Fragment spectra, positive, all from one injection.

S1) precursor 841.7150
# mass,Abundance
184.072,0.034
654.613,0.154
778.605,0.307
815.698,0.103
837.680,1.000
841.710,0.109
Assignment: Best ion formula, uncertain: C49H98N2O6P+. Some main peaks are unassigned, so the spectrum may be mixed. Elutes at 515 s.

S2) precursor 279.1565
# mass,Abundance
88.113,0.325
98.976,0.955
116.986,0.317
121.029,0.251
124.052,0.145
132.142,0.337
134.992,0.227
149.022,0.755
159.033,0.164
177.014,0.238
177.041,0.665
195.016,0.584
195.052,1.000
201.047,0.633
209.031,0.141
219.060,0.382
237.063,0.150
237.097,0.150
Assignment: Composition C16H23O4+; not identified further. A better scan would help confirm this. Some main peaks are unassigned, so the spectrum may be mixed. Elutes at 513 s.

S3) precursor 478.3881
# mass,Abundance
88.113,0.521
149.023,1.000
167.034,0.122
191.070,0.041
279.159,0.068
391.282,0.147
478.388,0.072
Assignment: Best ion formula, uncertain: C29H52NO4+. (p = 0.83). Elutes at 536 s.
Fragment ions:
- 88.113 C5H14N+
- 149.023 C8H5O3+
- 167.034 C8H7O4+
- 191.070 C11H11O3+
- 279.159 C16H23O4+
- 391.282 C24H39O4+ (loss of C5H13N)
- 478.388 precursor

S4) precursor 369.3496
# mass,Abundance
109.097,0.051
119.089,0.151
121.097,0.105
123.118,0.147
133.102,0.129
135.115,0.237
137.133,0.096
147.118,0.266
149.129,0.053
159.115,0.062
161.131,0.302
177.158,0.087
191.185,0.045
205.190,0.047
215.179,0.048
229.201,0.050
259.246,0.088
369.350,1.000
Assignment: Composition C27H45+; not identified further. Elutes at 627 s.

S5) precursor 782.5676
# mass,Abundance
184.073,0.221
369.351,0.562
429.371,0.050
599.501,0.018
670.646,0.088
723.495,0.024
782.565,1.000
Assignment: Likely formula C44H80NO8P ([M+H]+, ion C44H81NO8P+). (p = 0.74). Elutes at 685 s.
Fragment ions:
- 184.073 C5H15NO4P+
- 369.351 C27H45+
- 429.371 C29H49O2+
- 723.495 C41H72O8P+ (loss of C3H9N)
- 782.565 precursor

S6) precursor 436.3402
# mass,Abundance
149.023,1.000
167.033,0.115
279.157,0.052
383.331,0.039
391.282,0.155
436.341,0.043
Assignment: Likely formula C26H42O4 ([M+NH4]+, ion C26H46NO4+). Class: Benzene and substituted derivatives. A better scan would help confirm this. (p = 0.82). Elutes at 573 s.
Fragment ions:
- 149.023 C8H5O3+
- 167.033 C8H7O4+
- 279.157 C16H23O4+
- 391.282 C24H39O4+ (loss of C2H7N)
- 436.341 precursor
Chance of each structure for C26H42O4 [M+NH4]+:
- 0.09 Dinonyl phthalate, CCCCCCCCCOC(=O)c1ccccc1C(=O)OCCCCCCCCC
- 0.04 Octyl decyl phthalate, CCCCCCCCCCOC(=O)c1ccccc1C(=O)OCCCCCCCC
- 0.03 1-O-heptyl 2-O-undecyl benzene-1,2-dicarboxylate, CCCCCCCCCCCOC(=O)c1ccccc1C(=O)OCCCCCCC
- 0.03 bis(2-ethylheptyl) benzene-1,2-dicarboxylate, CCCCCC(CC)COC(=O)c1ccccc1C(=O)OCC(CC)CCCCC
- 0.81 none of these

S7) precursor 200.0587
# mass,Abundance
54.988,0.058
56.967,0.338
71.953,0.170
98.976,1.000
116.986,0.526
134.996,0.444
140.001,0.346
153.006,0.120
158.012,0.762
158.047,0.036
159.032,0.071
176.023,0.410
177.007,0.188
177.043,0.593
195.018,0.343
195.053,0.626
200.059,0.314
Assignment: Probably not a sample metabolite as such: calcium adduct ion, CaC7H14NO3+. (p = 0.80). Elutes at 1096 s.

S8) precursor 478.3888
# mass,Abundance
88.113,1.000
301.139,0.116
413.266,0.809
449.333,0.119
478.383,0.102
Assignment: Composition C29H52NO4+; not identified further. A better scan would help confirm this. Elutes at 506 s.

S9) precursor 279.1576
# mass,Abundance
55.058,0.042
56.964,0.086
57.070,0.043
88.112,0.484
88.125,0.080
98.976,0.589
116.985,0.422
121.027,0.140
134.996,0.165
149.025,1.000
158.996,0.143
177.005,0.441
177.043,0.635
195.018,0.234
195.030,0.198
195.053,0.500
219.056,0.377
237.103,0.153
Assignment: Composition C16H23O4+; not identified further. Some main peaks are unassigned, so the spectrum may be mixed. Elutes at 681 s.

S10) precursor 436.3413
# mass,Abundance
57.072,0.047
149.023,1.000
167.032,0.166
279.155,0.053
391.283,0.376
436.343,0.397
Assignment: Likely formula C26H42O4 ([M+NH4]+, ion C26H46NO4+). A better scan would help confirm this. (p = 0.87). Elutes at 534 s.
Fragment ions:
- 149.023 C8H5O3+
- 391.283 C24H39O4+ (loss of C2H7N)
- 436.343 precursor
Chance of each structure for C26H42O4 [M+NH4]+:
- 0.10 Dinonyl phthalate, CCCCCCCCCOC(=O)c1ccccc1C(=O)OCCCCCCCCC
- 0.05 Octyl decyl phthalate, CCCCCCCCCCOC(=O)c1ccccc1C(=O)OCCCCCCCC
- 0.03 1-O-heptyl 2-O-undecyl benzene-1,2-dicarboxylate, CCCCCCCCCCCOC(=O)c1ccccc1C(=O)OCCCCCCC
- 0.03 bis(2-ethylheptyl) benzene-1,2-dicarboxylate, CCCCCC(CC)COC(=O)c1ccccc1C(=O)OCC(CC)CCCCC
- 0.79 none of these

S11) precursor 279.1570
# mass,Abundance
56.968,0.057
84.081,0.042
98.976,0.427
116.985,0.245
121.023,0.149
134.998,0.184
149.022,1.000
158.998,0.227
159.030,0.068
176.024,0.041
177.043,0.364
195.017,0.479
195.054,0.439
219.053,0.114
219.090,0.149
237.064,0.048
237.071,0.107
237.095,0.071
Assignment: Composition C16H23O4+; not identified further. Some main peaks are unassigned, so the spectrum may be mixed. Elutes at 581 s.

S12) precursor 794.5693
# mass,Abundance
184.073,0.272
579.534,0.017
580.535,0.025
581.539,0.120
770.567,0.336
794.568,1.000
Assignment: Best ion formula, uncertain: C45H81NO8P+. A better scan would help confirm this. (p = 0.88). Elutes at 377 s.
Fragment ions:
- 184.073 C5H15NO4P+
- 579.534 C37H71O4+
- 794.568 precursor

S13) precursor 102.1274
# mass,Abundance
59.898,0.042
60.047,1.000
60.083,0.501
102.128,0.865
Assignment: Best ion formula, uncertain: C6H16N+. Possibly formed in the source. Some main peaks are unassigned, so the spectrum may be mixed. Elutes at 495 s.

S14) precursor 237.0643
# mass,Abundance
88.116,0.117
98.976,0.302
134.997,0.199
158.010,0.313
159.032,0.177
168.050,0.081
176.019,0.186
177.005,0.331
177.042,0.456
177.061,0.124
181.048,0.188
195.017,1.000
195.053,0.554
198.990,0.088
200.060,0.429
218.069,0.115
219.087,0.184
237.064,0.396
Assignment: Likely metal adduct ion. (p = 0.75). Elutes at 1090 s.

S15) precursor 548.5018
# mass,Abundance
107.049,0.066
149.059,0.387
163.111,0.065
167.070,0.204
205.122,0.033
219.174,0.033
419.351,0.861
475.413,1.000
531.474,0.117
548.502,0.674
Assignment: Likely Irganox 1076, CCCCCCCCCCCCCCCCCCOC(=O)CCc1cc(C(C)(C)C)c(O)c(C(C)(C)C)c1 or a close isomer (C35H62O3, [M+NH4]+). (p = 0.77). Elutes at 490 s.
Fragment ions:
- 107.049 C7H7O+
- 149.059 C9H9O2+
- 163.111 C11H15O+
- 167.070 C9H11O3+
- 419.351 C27H47O3+
- 475.413 C31H55O3+ (loss of C4H11N)
- 531.474 C35H63O3+ (loss of NH3)
- 548.502 precursor
Chance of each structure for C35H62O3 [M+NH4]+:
- 0.77 Irganox 1076, CCCCCCCCCCCCCCCCCCOC(=O)CCc1cc(C(C)(C)C)c(O)c(C(C)(C)C)c1
- 0.03 octadecyl 3-(2,3-ditert-butyl-4-hydroxyphenyl)propanoate, CCCCCCCCCCCCCCCCCCOC(=O)CCc1ccc(O)c(C(C)(C)C)c1C(C)(C)C
- 0.20 none of these

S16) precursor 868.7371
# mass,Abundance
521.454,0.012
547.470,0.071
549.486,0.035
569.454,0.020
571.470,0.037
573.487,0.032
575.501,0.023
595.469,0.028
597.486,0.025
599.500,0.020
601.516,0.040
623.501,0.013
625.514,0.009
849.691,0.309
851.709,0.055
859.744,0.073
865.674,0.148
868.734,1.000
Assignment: Composition C55H98NO6+; not identified further. Elutes at 600 s.

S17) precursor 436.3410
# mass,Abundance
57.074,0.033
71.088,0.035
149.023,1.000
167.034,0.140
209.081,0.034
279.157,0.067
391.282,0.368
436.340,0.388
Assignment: Likely formula C26H42O4 ([M+NH4]+, ion C26H46NO4+). Class: Benzene and substituted derivatives. A better scan would help confirm this. (p = 0.88). Elutes at 524 s.
Fragment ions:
- 149.023 C8H5O3+
- 167.034 C8H7O4+
- 391.282 C24H39O4+ (loss of C2H7N)
- 436.340 precursor

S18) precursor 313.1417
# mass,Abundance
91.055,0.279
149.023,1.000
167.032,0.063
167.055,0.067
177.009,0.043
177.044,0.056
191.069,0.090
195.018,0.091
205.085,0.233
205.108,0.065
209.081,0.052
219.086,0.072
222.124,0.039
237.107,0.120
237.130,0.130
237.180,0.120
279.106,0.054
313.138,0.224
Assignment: Likely formula C19H20O4 ([M+H]+, ion C19H21O4+). (p = 0.84). Elutes at 1080 s.
Fragment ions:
- 91.055 C7H7+
- 149.023 C8H5O3+
- 191.069 C11H11O3+
- 205.085 C12H13O3+
- 209.081 C11H13O4+
Chance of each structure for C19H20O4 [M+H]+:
- 0.22 Benzyl butyl phthalate, CCCCOC(=O)c1ccccc1C(=O)OCc1ccccc1
- 0.78 none of these

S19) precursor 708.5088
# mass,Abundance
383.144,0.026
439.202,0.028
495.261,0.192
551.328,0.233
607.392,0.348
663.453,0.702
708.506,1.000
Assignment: Losses from the precursor: C2H7N to 663.453. Candidate ion formulas, none certain: C37H76NO7P2+ (score 0.33, explains 84%). Elutes at 470 s.

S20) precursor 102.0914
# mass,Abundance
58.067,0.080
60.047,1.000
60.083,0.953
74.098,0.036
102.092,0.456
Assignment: Best ion formula, uncertain: C5H12NO+. Elutes at 842 s.

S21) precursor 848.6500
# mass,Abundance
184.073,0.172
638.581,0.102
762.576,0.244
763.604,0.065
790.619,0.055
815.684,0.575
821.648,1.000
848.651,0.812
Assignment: Best ion formula, uncertain: C50H91NO7P+. A better scan would help confirm this. Elutes at 473 s.

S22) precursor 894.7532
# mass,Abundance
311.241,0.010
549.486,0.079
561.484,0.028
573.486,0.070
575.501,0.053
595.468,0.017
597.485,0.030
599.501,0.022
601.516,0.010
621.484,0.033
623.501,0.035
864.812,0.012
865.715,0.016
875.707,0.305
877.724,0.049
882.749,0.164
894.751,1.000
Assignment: Composition C57H100NO6+; not identified further. Class: Glycerolipids. (p = 0.99). Elutes at 605 s.
Fragment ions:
- 549.486 C35H65O4+
- 561.484 C36H65O4+
- 573.486 C37H65O4+
- 575.501 C37H67O4+
- 595.468 C39H63O4+
- 597.485 C39H65O4+
- 599.501 C39H67O4+
- 621.484 C41H65O4+
- 623.501 C41H67O4+
- 877.724 C57H97O6+ (loss of NH3)
- 894.751 precursor

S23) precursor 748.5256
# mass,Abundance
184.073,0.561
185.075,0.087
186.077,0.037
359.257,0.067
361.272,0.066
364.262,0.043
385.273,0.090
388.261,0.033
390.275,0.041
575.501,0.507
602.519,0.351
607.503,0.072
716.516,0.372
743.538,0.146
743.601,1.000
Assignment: Best ion formula, uncertain: C43H75NO7P+. Elutes at 391 s.

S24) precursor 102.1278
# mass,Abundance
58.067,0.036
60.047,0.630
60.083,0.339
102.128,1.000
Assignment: Best ion formula, uncertain: C6H16N+. Elutes at 568 s.

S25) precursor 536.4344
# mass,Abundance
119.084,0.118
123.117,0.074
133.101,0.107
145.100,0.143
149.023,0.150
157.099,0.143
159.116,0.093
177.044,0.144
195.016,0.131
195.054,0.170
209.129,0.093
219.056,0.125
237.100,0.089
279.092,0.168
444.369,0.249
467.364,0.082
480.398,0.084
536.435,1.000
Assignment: Low-mass fragments fit 145.100 C11H13+, 133.101 C10H13+, 123.117 C9H15+. Elutes at 581 s.

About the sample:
Source: Homo sapiens
This injection: material: plasma
Title: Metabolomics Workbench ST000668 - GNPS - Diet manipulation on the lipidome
